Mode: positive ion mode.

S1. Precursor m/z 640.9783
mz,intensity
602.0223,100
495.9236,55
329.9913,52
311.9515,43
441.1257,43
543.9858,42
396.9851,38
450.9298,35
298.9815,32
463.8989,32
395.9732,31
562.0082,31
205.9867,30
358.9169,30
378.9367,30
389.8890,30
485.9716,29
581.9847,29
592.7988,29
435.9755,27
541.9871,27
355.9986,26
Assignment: Likely inorganic or metal-containing ion. tR 0.7 min.

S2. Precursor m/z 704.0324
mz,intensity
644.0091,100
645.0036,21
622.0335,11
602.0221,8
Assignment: Neutral losses: C2H4O2 to 644.0091. Formula candidates: C18H21F3N3O21S+ (score 0.50, explains 85%); C19H22F3NO22P+ (score 0.50, explains 82%). tR 1.0 min.

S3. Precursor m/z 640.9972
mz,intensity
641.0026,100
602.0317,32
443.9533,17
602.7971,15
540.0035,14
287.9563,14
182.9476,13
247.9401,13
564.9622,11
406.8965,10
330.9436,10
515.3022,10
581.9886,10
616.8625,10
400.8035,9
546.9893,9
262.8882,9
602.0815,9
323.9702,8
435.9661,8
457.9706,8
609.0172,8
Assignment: Likely inorganic or metal-containing ion. tR 1.5 min.

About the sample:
Sample metadata: blank or medium control
